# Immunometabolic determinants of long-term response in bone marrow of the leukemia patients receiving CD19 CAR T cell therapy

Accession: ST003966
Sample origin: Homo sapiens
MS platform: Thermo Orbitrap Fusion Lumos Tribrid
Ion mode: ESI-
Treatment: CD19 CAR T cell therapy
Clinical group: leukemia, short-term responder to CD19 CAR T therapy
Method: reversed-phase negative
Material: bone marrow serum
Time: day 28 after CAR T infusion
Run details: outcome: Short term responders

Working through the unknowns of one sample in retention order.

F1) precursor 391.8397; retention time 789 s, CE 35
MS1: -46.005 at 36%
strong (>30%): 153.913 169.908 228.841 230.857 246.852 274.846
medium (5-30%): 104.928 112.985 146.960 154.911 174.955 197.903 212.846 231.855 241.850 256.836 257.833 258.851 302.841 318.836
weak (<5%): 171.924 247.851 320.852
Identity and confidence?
Reads as inorganic or metal-containing ion. Estimated probability 0.80.

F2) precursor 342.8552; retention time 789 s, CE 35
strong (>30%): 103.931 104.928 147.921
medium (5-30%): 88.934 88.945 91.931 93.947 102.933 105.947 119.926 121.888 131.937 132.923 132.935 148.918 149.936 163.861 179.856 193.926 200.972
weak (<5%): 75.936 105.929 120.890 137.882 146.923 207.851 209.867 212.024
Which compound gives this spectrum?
Reads as inorganic or metal-containing ion. Estimated probability 0.80.

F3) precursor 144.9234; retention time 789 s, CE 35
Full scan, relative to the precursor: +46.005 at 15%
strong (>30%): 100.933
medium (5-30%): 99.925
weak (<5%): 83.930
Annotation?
Reads as inorganic or metal-containing ion. Estimated probability 0.80.

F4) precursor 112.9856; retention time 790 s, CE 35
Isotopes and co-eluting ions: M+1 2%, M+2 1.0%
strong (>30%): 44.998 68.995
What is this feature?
Likely Trifluoroacetic acid, O=C(O)C(F)(F)F (C2HF3O2, [M-H]-). Class: Carboxylic acids and derivatives. Estimated probability 0.81.
Peak assignments: 68.995 CF3- (loss of CO2)
Candidates for C2HF3O2 [M-H]-, with the chance of each: Trifluoroacetic acid, O=C(O)C(F)(F)F (0.81); something else (0.19)

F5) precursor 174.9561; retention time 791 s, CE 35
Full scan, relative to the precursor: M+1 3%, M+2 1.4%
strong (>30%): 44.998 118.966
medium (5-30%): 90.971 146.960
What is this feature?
Reads as inorganic or metal-containing ion. Estimated probability 0.80.

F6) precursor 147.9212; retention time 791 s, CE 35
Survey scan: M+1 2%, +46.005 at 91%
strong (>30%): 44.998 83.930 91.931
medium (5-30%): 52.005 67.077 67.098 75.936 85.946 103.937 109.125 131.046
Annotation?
Reads as inorganic or metal-containing ion. Estimated probability 0.80.

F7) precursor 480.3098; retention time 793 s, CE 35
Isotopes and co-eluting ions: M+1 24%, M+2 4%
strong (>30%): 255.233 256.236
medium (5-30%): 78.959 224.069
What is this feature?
The ion is C23H47NO7P-. Some main peaks are unassigned, so the spectrum may be mixed.

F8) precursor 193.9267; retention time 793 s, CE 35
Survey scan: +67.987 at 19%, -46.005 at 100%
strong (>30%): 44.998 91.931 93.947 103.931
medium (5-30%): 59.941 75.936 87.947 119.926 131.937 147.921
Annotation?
Reads as inorganic or metal-containing ion. Estimated probability 0.80.

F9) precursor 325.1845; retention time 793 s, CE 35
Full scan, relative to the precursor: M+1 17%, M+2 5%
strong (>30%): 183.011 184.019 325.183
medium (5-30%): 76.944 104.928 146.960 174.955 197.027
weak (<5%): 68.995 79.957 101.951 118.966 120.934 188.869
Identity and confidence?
Ion C18H29O3S-, likely [M-H]- of C18H30O3S; structure open. Class: Benzene and substituted derivatives. A better scan would help confirm this. Estimated probability 0.92.
Peak assignments: 183.011 C8H7O3S- (loss of C10H22); 184.019 C8H8O3S-•; 197.027 C9H9O3S- (loss of C9H20); 325.183 C18H29O3S- (precursor)
Candidates for C18H30O3S [M-H]-, with the chance of each: 4-dodecan-2-ylbenzenesulfonic acid, CCCCCCCCCCC(C)c1ccc(S(=O)(=O)O)cc1 (0.14); 4-dodecan-3-ylbenzenesulfonic acid, CCCCCCCCCC(CC)c1ccc(S(=O)(=O)O)cc1 (0.07); something else (0.79)

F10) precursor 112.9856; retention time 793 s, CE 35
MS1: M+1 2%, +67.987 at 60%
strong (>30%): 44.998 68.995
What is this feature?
Likely Trifluoroacetic acid, O=C(O)C(F)(F)F (C2HF3O2, [M-H]-). Class: Carboxylic acids and derivatives. Estimated probability 0.81.
Peak assignments: 68.995 CF3- (loss of CO2)
Candidates for C2HF3O2 [M-H]-, with the chance of each: Trifluoroacetic acid, O=C(O)C(F)(F)F (0.81); something else (0.19)

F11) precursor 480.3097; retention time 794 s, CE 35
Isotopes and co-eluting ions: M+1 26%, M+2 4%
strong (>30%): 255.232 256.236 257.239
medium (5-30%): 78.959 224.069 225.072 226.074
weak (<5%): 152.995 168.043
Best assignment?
Ion C23H47NO7P-, likely [M-H]- of C23H48NO7P; structure open. Class: Glycerophospholipids. Estimated probability 0.90.
Peak assignments: 78.959 O3P-; 152.995 C3H6O5P-; 168.043 C4H11NO4P-; 224.069 C7H15NO5P-; 255.232 C16H31O2-
Candidates for C23H48NO7P [M-H]-, with the chance of each: CCCCCCCCCCCCCCCC(=O)OCC(O)COP(=O)(O)OCCN(C)C (0.19); something else (0.81)

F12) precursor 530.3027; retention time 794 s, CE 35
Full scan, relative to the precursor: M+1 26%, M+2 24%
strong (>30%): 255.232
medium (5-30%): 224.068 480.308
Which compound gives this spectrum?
Likely the lipid LPC 16:0 (C24H50NO7P, [M+Cl]-). Estimated probability 0.84.
Peak assignments: 255.232 C16H31O2-

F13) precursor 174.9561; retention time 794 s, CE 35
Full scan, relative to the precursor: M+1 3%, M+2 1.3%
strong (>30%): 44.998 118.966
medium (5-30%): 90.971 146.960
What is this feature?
Reads as inorganic or metal-containing ion. Estimated probability 0.80.

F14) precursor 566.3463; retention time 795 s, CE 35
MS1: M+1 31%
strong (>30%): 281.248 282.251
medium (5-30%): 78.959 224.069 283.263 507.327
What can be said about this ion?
The ion is C27H53NO9P-. Some main peaks are unassigned, so the spectrum may be mixed.

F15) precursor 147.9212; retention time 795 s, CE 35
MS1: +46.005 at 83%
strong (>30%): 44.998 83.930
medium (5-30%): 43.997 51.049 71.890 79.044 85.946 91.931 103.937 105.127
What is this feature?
Reads as inorganic or metal-containing ion. Estimated probability 0.80.

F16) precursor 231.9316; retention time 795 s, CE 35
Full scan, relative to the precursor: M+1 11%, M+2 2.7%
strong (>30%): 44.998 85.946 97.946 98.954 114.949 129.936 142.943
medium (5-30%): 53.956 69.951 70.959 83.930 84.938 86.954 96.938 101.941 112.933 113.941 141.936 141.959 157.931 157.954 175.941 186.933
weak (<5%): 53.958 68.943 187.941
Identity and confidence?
Reads as inorganic or metal-containing ion. Estimated probability 0.80.
